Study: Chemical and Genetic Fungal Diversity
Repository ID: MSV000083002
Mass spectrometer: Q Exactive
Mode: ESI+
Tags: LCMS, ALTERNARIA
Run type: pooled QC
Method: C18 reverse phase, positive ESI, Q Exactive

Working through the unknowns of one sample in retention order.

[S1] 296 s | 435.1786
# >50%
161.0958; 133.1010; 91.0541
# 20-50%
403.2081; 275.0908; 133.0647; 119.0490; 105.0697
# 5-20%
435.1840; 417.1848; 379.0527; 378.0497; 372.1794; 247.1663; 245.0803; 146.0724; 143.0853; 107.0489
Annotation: Tentative composition C26H27O6+. (p = 0.61).
Peak formulas, by exact mass: 91.0541 = C7H7+; 105.0697 = C8H9+; 107.0489 = C7H7O+; 119.0490 = C8H7O+; 133.0647 = C9H9O+; 133.1010 = C10H13+; 143.0853 = C11H11+; 161.0958 = C11H13O+; 245.0803 = C14H13O4+; 275.0908 = C15H15O5+; 435.1840 = C26H27O6+ precursor

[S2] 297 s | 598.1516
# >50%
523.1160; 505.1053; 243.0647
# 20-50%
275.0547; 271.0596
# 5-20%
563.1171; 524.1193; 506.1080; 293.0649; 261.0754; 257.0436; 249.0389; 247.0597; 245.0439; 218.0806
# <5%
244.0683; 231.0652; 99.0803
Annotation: Tentative composition C29H28NO13+. A better scan would help confirm this.

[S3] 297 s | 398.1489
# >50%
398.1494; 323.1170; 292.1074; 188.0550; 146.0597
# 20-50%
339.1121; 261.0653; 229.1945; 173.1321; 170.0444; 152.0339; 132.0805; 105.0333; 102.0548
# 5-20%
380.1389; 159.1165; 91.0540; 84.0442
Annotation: [M+H]+ of C24H19N3O3; best candidate, uncertain: benzomalvin E, CN1C(=O)c2ccccc2-n2c(nc3ccccc3c2=O)C1C(O)c1ccccc1. Likely class: Pyrimidodiazepines. (p = 0.60).
Peak formulas, by exact mass: 84.0442 = C4H6NO+; 91.0540 = C7H7+; 102.0548 = C4H8NO2+; 105.0333 = C7H5O+; 132.0805 = C9H10N+; 146.0597 = C9H8NO+; 152.0339 = C7H6NO3+; 261.0653 = C16H9N2O2+; 292.1074 = C17H14N3O2+; 323.1170 = C22H15N2O+; 339.1121 = C22H15N2O2+; 380.1389 = C24H18N3O2+; 398.1494 = C24H20N3O3+ precursor
Candidates for C24H19N3O3 [M+H]+, with the chance of each: benzomalvin E, CN1C(=O)c2ccccc2-n2c(nc3ccccc3c2=O)C1C(O)c1ccccc1 0.60; other 0.40
